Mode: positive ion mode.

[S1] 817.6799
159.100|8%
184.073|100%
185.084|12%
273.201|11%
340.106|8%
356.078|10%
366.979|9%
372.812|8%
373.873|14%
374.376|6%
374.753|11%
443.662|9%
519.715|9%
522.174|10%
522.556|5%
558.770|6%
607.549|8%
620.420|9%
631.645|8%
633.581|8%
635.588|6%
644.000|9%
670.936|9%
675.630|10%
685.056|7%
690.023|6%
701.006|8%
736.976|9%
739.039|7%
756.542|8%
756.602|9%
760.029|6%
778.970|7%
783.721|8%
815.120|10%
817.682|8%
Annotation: Best ion formula, uncertain: C46H94N2O7P+. It comes off at 6.9 min.
Assigned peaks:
  m/z 817.682 C46H94N2O7P+ precursor
  m/z 631.645 C42H83N2O+ loss of C4H11O6P
  m/z 607.549 C34H76N2O4P+
  m/z 374.376 C26H48N+
  m/z 184.073 C5H15NO4P+
  m/z 159.100 C8H15O3+

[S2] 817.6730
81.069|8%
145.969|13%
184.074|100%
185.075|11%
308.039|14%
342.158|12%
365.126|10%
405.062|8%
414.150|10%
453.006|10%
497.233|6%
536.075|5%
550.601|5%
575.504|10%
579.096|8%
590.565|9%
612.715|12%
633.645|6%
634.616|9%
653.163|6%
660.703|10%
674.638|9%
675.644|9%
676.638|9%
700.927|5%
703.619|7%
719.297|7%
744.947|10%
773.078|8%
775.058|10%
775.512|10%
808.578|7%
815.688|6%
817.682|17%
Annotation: Tentatively the lipid PC O-38:2 (C46H90NO7P, [M+NH4]+). A better scan would help confirm this. It comes off at 7.1 min.
Assigned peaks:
  m/z 817.682 C46H94N2O7P+ precursor
  m/z 676.638 C40H87NO4P+ loss of C6H7NO3
  m/z 660.703 C45H90NO+ loss of CH4NO6P
  m/z 634.616 C41H80NO3+ loss of C5H14NO4P
  m/z 590.565 C35H77NO3P+
  m/z 184.074 C5H15NO4P+
  m/z 81.069 C6H9+

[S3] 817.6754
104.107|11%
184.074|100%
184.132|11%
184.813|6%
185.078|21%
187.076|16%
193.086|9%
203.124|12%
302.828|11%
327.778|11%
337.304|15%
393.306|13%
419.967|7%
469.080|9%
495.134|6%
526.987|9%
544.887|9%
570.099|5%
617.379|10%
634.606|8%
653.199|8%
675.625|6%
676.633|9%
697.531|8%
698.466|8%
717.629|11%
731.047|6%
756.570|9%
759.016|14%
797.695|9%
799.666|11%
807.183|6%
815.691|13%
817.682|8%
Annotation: Tentatively the lipid PC O-38:2 (C46H90NO7P, [M+NH4]+). It comes off at 7.4 min.
Assigned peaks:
  m/z 817.682 C46H94N2O7P+ precursor
  m/z 799.666 C46H92N2O6P+ loss of H2O
  m/z 676.633 C40H87NO4P+ loss of C6H7NO3
  m/z 193.086 C11H13O3+
  m/z 187.076 C12H11O2+
  m/z 184.132 C10H18NO2+
  m/z 104.107 C5H14NO+

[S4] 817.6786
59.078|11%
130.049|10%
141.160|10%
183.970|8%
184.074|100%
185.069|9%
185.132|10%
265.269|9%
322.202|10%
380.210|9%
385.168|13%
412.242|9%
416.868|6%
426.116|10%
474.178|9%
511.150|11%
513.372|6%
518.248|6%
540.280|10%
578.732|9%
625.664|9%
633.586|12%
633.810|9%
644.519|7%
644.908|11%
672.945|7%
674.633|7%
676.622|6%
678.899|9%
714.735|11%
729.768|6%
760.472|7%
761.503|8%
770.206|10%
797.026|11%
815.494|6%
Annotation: Tentatively the lipid PC O-38:2 (C46H90NO7P, [M+NH4]+). It comes off at 7.5 min.
Assigned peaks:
  m/z 676.622 C43H82NO4+ loss of C3H12NO3P
  m/z 633.586 C41H77O4+ loss of C5H17N2O3P
  m/z 322.202 C18H28NO4+
  m/z 185.132 C14H17+
  m/z 184.074 C5H15NO4P+
  m/z 130.049 C5H8NO3+

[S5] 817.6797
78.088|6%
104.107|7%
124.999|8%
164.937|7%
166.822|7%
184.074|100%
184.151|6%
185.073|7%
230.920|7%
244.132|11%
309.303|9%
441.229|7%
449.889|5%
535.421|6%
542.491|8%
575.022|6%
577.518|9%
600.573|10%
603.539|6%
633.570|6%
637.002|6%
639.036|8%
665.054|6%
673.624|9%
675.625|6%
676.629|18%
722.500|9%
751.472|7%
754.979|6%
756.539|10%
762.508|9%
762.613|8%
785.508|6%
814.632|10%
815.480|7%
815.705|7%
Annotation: Likely the lipid SM 41:1;O3 (C46H93N2O7P, [M+H]+). It comes off at 7.6 min.
Assigned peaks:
  m/z 535.421 C28H60N2O5P+
  m/z 184.074 C5H15NO4P+
  m/z 104.107 C5H14NO+

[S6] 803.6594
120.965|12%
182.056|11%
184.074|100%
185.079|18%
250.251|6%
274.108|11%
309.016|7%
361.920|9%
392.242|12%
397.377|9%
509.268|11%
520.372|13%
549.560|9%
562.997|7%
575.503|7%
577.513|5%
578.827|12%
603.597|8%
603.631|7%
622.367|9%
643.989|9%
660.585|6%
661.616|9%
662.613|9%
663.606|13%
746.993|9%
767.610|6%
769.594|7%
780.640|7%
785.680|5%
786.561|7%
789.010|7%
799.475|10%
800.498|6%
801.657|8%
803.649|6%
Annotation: Best ion formula, uncertain: C45H92N2O7P+. It comes off at 7.8 min.
Assigned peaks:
  m/z 549.560 C37H73O2+
  m/z 520.372 C27H55NO6P+
  m/z 397.377 C24H49N2O2+
  m/z 250.251 C17H32N+
  m/z 184.074 C5H15NO4P+

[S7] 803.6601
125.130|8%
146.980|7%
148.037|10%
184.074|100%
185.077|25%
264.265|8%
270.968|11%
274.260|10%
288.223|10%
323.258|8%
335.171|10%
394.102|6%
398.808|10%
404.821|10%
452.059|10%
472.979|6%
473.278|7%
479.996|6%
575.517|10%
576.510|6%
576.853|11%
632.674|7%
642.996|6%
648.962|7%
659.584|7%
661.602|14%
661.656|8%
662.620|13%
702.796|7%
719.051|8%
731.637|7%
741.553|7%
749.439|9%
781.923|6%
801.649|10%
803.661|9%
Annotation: Best ion formula, uncertain: C45H92N2O7P+. It comes off at 7.8 min.
Assigned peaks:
  m/z 803.661 C45H92N2O7P+ precursor
  m/z 662.620 C39H85NO4P+ loss of C6H7NO3
  m/z 632.674 C43H86NO+ loss of C2H6NO6P
  m/z 576.510 C33H71NO4P+
  m/z 575.517 C34H72O4P+
  m/z 335.171 C14H28N2O5P+

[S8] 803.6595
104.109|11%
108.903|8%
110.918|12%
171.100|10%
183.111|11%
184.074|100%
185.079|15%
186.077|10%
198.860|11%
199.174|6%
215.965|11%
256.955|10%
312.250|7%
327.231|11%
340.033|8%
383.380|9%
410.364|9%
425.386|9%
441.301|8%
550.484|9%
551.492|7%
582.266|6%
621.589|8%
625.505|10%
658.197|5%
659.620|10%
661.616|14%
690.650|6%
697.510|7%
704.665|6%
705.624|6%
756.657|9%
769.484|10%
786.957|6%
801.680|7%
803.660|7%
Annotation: Best ion formula, uncertain: C45H92N2O7P+. A better scan would help confirm this. It comes off at 8.0 min.
Assigned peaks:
  m/z 803.660 C45H92N2O7P+ precursor
  m/z 705.624 C40H86N2O5P+ loss of C5H6O2
  m/z 704.665 C42H91NO4P+ loss of C3HNO3
  m/z 690.650 C41H89NO4P+ loss of C4H3NO3
  m/z 550.484 C34H64NO4+
  m/z 410.364 C25H48NO3+
  m/z 184.074 C5H15NO4P+
  m/z 183.111 C9H15N2O2+
  m/z 171.100 C9H15O3+

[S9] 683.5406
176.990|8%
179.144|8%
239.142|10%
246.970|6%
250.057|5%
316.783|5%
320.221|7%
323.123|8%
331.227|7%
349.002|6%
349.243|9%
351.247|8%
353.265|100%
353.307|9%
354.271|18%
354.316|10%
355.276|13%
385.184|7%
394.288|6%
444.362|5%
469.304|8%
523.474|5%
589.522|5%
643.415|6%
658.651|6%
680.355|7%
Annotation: Best ion formula, uncertain: C38H76NaO8+. A better scan would help confirm this. It comes off at 8.4 min.
Assigned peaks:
  m/z 589.522 C38H69O4+ loss of H7NaO4
  m/z 353.307 C22H41O3+
  m/z 353.265 C19H38NaO4+
  m/z 179.144 C12H19O+

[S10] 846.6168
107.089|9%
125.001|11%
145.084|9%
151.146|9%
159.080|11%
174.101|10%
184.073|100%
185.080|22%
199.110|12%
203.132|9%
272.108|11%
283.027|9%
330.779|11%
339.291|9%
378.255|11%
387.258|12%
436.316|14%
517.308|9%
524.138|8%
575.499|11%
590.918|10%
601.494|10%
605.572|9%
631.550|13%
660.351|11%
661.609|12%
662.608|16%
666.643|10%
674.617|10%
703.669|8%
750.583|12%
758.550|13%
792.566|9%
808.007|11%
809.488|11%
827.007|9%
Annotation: Not annotated. It comes off at 9.0 min.

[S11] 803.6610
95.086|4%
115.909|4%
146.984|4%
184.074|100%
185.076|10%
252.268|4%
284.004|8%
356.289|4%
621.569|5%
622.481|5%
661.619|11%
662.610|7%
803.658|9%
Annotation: Best ion formula, uncertain: C45H92N2O7P+. It comes off at 9.4 min.
Assigned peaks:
  m/z 803.658 C45H92N2O7P+ precursor
  m/z 662.610 C42H80NO4+ loss of C3H12NO3P
  m/z 622.481 C33H69NO7P+ loss of C12H23N
  m/z 252.268 C17H34N+
  m/z 146.984 C4H4O4P+
  m/z 95.086 C7H11+

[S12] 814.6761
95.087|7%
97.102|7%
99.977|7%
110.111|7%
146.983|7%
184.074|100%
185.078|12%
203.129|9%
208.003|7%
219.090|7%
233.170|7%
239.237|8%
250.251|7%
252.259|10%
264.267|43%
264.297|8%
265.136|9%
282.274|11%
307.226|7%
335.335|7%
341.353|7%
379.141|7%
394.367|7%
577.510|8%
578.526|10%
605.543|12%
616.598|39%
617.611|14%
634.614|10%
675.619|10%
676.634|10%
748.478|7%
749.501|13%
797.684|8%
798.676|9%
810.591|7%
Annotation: Mass differences fit C6H12O6 to 634.614. Small ions: 97.102 C7H13+, 95.087 C7H11+. It comes off at 10.0 min.

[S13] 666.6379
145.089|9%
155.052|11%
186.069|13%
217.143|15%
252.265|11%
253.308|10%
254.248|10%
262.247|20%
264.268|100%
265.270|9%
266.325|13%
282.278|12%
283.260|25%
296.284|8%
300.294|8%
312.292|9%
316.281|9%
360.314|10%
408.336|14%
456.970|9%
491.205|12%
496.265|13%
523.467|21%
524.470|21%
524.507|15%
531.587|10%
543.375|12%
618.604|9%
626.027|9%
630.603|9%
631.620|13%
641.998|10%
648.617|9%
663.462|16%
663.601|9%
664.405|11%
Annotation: Best ion formula, uncertain: C42H84NO4+. It comes off at 10.0 min.

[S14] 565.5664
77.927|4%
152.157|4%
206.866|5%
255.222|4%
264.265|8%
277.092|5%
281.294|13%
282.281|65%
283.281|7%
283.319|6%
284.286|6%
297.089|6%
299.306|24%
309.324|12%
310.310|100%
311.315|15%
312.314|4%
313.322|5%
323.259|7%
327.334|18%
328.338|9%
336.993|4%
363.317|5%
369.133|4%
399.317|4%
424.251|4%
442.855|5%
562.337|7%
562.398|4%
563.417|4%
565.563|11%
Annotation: Likely N-[2-(hexadecanoylamino)ethyl]octadecanamide, CCCCCCCCCCCCCCCCCC(=O)NCCNC(=O)CCCCCCCCCCCCCCC or a close isomer (C36H72N2O2, [M+H]+). Class: Fatty Acyls. A better scan would help confirm this. It comes off at 10.2 min.
Ranked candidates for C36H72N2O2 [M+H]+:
  73% N-[2-(hexadecanoylamino)ethyl]octadecanamide, CCCCCCCCCCCCCCCCCC(=O)NCCNC(=O)CCCCCCCCCCCCCCC
  27% something else
Assigned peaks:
  m/z 565.563 C36H73N2O2+ precursor
  m/z 310.310 C20H40NO+
  m/z 309.324 C20H41N2+
  m/z 299.306 C18H39N2O+
  m/z 282.281 C18H36NO+
  m/z 281.294 C18H37N2+

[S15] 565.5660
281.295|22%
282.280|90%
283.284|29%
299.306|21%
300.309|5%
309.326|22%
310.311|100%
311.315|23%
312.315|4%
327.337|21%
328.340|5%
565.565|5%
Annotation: Likely N-[2-(hexadecanoylamino)ethyl]octadecanamide, CCCCCCCCCCCCCCCCCC(=O)NCCNC(=O)CCCCCCCCCCCCCCC or a close isomer (C36H72N2O2, [M+H]+). It comes off at 10.3 min.
Ranked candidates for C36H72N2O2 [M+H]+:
  72% N-[2-(hexadecanoylamino)ethyl]octadecanamide, CCCCCCCCCCCCCCCCCC(=O)NCCNC(=O)CCCCCCCCCCCCCCC
  28% something else
Assigned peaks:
  m/z 565.565 C36H73N2O2+ precursor
  m/z 327.337 C20H43N2O+
  m/z 310.311 C20H40NO+
  m/z 309.326 C20H41N2+
  m/z 299.306 C18H39N2O+
  m/z 282.280 C18H36NO+
  m/z 281.295 C18H37N2+

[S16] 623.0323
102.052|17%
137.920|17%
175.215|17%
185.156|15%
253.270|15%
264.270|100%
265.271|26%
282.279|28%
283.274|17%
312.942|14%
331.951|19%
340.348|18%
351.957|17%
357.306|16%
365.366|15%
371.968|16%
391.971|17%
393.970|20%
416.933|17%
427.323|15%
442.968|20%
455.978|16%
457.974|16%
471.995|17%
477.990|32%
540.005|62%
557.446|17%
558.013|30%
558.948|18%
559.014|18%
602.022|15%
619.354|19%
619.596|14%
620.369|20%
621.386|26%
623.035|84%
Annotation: Mass differences fit CH2O2 + H2O to 559.014, C6H12O6 to 442.968. It comes off at 10.3 min.

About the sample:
Instrument: maXis
Study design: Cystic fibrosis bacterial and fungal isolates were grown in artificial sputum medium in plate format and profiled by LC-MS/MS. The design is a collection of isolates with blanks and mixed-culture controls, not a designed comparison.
Run type: blank
Project: CF Strains ASM Media
Accession: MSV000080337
